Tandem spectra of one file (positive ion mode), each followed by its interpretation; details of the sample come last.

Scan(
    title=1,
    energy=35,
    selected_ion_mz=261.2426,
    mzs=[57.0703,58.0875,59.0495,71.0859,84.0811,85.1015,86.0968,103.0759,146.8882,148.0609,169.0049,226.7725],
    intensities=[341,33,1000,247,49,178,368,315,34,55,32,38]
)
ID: Formula: undetermined. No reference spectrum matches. RT = 6.1 min

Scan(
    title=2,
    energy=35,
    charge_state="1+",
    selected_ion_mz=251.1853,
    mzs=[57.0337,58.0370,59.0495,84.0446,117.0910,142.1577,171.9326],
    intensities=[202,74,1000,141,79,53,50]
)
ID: Tentatively Tetrapropylene glycol, CC(O)COC(C)COC(C)COC(C)CO or a related isomer (C12H26O5, [M+H]+). Likely class: Organooxygen compounds. RT = 6.0 min.
Assigned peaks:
- 57.0337 = C3H5O+
- 59.0495 = C3H7O+
- 117.0910 = C6H13O2+
Structure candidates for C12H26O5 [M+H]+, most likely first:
- Tetrapropylene glycol, CC(O)COC(C)COC(C)COC(C)CO: 0.38
- CC(O)COCC(C)OC(C)COCC(C)O: 0.07
- 1-[2-[2-(2-hydroxypropoxy)propoxy]propoxy]propan-2-ol, CC(O)COCC(C)OCC(C)OCC(C)O: 0.06
- 3-[3-[3-(3-hydroxypropoxy)propoxy]propoxy]propan-1-ol, OCCCOCCCOCCCOCCCO: 0.04
- other: 0.45

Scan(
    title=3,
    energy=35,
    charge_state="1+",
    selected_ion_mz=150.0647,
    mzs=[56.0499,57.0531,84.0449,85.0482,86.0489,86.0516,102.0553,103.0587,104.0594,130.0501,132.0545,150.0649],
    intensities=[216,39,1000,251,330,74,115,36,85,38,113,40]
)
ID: Mass differences fit H2O to 132.0545, CH2O2 + H2O to 86.0489. Formula: undetermined. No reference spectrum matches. RT = 6.2 min

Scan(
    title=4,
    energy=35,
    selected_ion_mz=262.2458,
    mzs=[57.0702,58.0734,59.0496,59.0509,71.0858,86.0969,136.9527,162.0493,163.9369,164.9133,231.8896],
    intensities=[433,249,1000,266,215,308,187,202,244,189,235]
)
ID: Formula: undetermined. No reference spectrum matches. RT = 6.0 min

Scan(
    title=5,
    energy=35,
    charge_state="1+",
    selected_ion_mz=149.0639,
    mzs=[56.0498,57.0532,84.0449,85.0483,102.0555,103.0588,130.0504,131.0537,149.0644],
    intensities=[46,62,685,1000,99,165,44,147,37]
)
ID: Composition C5H10NO4+; not identified further. The selected precursor is its M+1 isotope peak. RT = 6.2 min

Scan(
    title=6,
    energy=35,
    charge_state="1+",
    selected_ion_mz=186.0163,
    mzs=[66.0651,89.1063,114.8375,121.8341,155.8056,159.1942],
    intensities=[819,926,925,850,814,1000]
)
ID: Composition C5H9KNO4+; not identified further. Another ion of the same compound would help confirm this. Some main peaks are unassigned, so the spectrum may be mixed. RT = 6.1 min

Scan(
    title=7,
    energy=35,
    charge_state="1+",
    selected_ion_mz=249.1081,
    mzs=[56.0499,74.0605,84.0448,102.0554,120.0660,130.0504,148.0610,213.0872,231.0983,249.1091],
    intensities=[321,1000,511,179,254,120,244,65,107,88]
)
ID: Likely Thr-Glu, CC(O)C(N)C(=O)NC(CCC(=O)O)C(=O)O or a close isomer (C9H16N2O6, [M+H]+). Likely class: Carboxylic acids and derivatives. RT = 6.2 min.
Assigned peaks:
- 56.0499 = C3H6N+
- 74.0605 = C3H8NO+
- 84.0448 = C4H6NO+
- 102.0554 = C4H8NO2+
- 120.0660 = C4H10NO3+
- 130.0504 = C5H8NO3+
- 148.0610 = C5H10NO4+
- 213.0872 = C9H13N2O4+
- 231.0983 = C9H15N2O5+
- 249.1091 = C9H17N2O6+ (precursor)
Structure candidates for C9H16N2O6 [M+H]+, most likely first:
- Thr-Glu, CC(O)C(N)C(=O)NC(CCC(=O)O)C(=O)O: 0.71
- other: 0.29

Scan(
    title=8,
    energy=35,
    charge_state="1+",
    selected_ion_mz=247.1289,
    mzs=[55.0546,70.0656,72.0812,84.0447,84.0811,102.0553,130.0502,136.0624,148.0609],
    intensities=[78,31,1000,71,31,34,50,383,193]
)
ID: Likely Val-Glu, CC(C)C(N)C(=O)NC(CCC(=O)O)C(=O)O or a close isomer (C10H18N2O5, [M+H]+). Likely class: Carboxylic acids and derivatives. RT = 6.1 min.
Assigned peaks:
- 55.0546 = C4H7+
- 72.0812 = C4H10N+
- 84.0447 = C4H6NO+
- 130.0502 = C5H8NO3+
- 148.0609 = C5H10NO4+
Structure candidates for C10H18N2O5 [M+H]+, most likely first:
- Val-Glu, CC(C)C(N)C(=O)NC(CCC(=O)O)C(=O)O: 0.80
- other: 0.20

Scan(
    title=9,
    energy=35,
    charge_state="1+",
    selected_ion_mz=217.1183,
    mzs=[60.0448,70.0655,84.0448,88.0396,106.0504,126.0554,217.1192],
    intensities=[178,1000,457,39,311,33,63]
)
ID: Tentatively prolylthreonine, CC(O)C(NC(=O)C1CCCN1)C(=O)O or a related isomer (C9H16N2O4, [M+H]+). Likely class: Carboxylic acids and derivatives. The spectrum may be mixed. RT = 6.2 min.
Assigned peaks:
- 60.0448 = C2H6NO+
- 70.0655 = C4H8N+
- 84.0448 = C4H6NO+
- 106.0504 = C3H8NO3+
- 217.1192 = C9H17N2O4+ (precursor)
Structure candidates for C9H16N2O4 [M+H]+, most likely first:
- prolylthreonine, CC(O)C(NC(=O)C1CCCN1)C(=O)O: 0.67
- CC(CO)(NC(=O)C1CCCN1)C(=O)O: 0.03
- other: 0.30

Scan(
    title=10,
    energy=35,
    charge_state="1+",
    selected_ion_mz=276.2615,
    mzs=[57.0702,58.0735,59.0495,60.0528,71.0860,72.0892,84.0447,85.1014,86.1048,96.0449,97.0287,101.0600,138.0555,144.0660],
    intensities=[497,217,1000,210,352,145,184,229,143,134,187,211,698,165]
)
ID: Composition C16H35O3+; not identified further. The selected precursor is its M+1 isotope peak. RT = 6.1 min

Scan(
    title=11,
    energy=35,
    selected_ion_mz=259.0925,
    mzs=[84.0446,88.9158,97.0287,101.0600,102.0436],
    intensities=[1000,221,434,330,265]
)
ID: Best ion formula, uncertain: C10H15N2O6+. Likely class: Carboxylic acids and derivatives. RT = 6.0 min.
Assigned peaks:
- 84.0446 = C4H6NO+
- 97.0287 = C5H5O2+
- 101.0600 = C5H9O2+
Structure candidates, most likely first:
- PyroGlu-Glu, O=C(O)CCC(NC(=O)C1CCC(=O)N1)C(=O)O as [M+H]+: 0.14
- .gamma.-Glutamyl-L-glutamic Acid, NC(CCC(=O)NC(CCC(=O)O)C(=O)O)C(=O)O as [M+H-H2O]+: 0.04
- other: 0.82

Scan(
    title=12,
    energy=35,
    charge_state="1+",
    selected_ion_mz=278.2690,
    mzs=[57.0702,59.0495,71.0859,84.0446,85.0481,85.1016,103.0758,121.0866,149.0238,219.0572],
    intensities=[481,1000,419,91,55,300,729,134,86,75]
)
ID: Tentatively 1-[2-(2-methoxyethoxy)ethoxy]decane, CCCCCCCCCCOCCOCCOC or a related isomer (C15H32O3, [M+NH4]+). Likely class: Organooxygen compounds. RT = 6.2 min.
Assigned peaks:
- 57.0702 = C4H9+
- 59.0495 = C3H7O+
- 71.0859 = C5H11+
- 85.1016 = C6H13+
- 103.0758 = C5H11O2+
- 121.0866 = C5H13O3+
Structure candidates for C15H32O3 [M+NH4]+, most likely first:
- 1-[2-(2-methoxyethoxy)ethoxy]decane, CCCCCCCCCCOCCOCCOC: 0.52
- 2-(1-decoxypropan-2-yloxy)ethanol, CCCCCCCCCCOCC(C)OCCO: 0.04
- other: 0.44

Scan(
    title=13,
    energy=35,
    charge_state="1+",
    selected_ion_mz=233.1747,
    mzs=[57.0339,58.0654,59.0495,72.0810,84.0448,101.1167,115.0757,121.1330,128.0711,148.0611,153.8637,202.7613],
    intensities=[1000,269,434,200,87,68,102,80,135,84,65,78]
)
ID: Composition C12H25O4+; not identified further. This scan alone may not settle the call. RT = 6.2 min.
Assigned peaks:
- 57.0339 = C3H5O+
- 59.0495 = C3H7O+
- 115.0757 = C6H11O2+
Structure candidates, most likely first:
- 3-[3-(3-prop-2-enoxypropoxy)propoxy]propan-1-ol, C=CCOCCCOCCCOCCCO as [M+H]+: 0.06
- Tetrapropylene glycol, CC(O)COC(C)COC(C)COC(C)CO as [M+H-H2O]+: 0.06
- CC=COC(C)COCC(C)OCC(C)O as [M+H]+ (in silico): 0.04
- other: 0.84

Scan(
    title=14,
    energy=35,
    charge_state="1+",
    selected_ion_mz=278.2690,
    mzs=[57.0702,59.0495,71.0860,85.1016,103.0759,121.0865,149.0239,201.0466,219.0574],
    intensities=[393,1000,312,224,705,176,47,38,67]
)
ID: Tentatively 1-[2-(2-methoxyethoxy)ethoxy]decane, CCCCCCCCCCOCCOCCOC or a related isomer (C15H32O3, [M+NH4]+). Likely class: Organooxygen compounds. RT = 6.1 min.
Assigned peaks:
- 57.0702 = C4H9+
- 59.0495 = C3H7O+
- 71.0860 = C5H11+
- 85.1016 = C6H13+
- 103.0759 = C5H11O2+
- 121.0865 = C5H13O3+
Structure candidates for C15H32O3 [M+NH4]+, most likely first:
- 1-[2-(2-methoxyethoxy)ethoxy]decane, CCCCCCCCCCOCCOCCOC: 0.52
- 2-(1-decoxypropan-2-yloxy)ethanol, CCCCCCCCCCOCC(C)OCCO: 0.04
- other: 0.44

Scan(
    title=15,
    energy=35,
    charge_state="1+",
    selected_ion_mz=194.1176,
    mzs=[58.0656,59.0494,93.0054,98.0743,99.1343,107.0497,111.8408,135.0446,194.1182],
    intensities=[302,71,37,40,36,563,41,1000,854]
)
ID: Ion C11H16NO2+, likely [M]+ of C11H16NO2; structure open. RT = 6.0 min.
Assigned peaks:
- 58.0656 = C3H8N+
- 59.0494 = C3H7O+
- 107.0497 = C7H7O+
- 135.0446 = C8H7O2+
- 194.1182 = C11H16NO2+ (precursor)
Structure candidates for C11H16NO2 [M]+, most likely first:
- (4-carboxyphenyl)methyl-trimethylazanium, C[N+](C)(C)Cc1ccc(C(=O)O)cc1: 0.56
- (3-carboxyphenyl)methyl-trimethylazanium, C[N+](C)(C)Cc1cccc(C(=O)O)c1: 0.06
- other: 0.38

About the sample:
Organism or sample type: Vibrio cholerae
Acquired on: Thermo Fusion Orbitrap
Sample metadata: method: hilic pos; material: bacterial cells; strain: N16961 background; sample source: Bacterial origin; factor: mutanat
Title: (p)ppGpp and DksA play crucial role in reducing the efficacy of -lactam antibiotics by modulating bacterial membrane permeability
